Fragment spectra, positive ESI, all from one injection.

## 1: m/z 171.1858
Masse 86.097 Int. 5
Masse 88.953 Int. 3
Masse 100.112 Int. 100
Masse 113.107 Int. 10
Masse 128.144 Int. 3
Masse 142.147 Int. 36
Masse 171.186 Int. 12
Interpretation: C10H23N2+; most likely C10H22N2 as [M+H]+. No structure assigned. Retention time: 6.7 min.
Structure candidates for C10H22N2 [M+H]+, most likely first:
17% N,N,N',N'-tetraethylethene-1,2-diamine, CCN(C=CN(CC)CC)CC
83% not listed
Peaks:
m/z 171.186 precursor
m/z 113.107 C6H13N2+ loss of C4H10
m/z 100.112 C6H14N+ loss of C4H9N
m/z 86.097 C5H12N+ loss of C5H11N

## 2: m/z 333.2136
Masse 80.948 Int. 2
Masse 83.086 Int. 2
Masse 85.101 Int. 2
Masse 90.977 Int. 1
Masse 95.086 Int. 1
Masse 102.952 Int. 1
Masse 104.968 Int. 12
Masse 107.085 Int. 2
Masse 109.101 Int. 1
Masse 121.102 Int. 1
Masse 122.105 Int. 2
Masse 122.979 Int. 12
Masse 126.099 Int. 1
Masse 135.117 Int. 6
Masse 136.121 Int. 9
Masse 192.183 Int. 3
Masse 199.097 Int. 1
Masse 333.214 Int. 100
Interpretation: Fragments with one fitting formula: 135.117 C10H15+, 121.102 C9H13+, 109.101 C8H13+, 107.085 C8H11+, 95.086 C7H11+, 85.101 C6H13+, 83.086 C6H11+. Formula: undetermined. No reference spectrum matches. Retention time: 9.6 min.

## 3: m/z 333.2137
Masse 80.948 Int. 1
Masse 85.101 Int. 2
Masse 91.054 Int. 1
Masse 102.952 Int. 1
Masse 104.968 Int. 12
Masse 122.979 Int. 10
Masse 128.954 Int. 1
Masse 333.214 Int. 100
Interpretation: Fragments with one fitting formula: 91.054 C7H7+, 85.101 C6H13+. Formula: undetermined. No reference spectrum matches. Retention time: 10.1 min.

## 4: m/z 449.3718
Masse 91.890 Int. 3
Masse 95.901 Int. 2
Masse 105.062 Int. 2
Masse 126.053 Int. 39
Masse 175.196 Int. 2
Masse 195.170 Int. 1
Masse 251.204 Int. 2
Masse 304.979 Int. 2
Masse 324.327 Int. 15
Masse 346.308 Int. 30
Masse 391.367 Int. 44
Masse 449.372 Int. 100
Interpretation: [M+Na]+ of C25H50N2O3; a weak lead is carboxymethyl-dimethyl-[3-(octadecanoylamino)propyl]azanium, CCCCCCCCCCCCCCCCCC(=O)NCCC[N+](C)(C)CC(=O)[O-] or something close to it. Retention time: 10.4 min.
Structure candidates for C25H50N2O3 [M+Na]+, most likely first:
58% carboxymethyl-dimethyl-[3-(octadecanoylamino)propyl]azanium, CCCCCCCCCCCCCCCCCC(=O)NCCC[N+](C)(C)CC(=O)[O-]
42% not listed
Peaks:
m/z 449.372 precursor
m/z 391.367 C23H48N2NaO+ loss of C2H2O2
m/z 346.308 C21H41NNaO+
m/z 324.327 C21H42NO+
m/z 126.053 C4H9NNaO2+

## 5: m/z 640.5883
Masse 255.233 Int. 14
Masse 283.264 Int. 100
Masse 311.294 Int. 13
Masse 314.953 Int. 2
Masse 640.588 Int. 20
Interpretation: Ion formula probably C39H78NO5+. Retention time: 10.5 min.
Peaks:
m/z 640.588 precursor
m/z 311.294 C20H39O2+
m/z 283.264 C18H35O2+
m/z 255.233 C16H31O2+

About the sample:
Instrument: Q Exactive
Study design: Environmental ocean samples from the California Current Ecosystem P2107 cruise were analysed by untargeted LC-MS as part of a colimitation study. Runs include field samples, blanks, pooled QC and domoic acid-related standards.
Run details: run type: blank; method: Q Exactive
Dataset: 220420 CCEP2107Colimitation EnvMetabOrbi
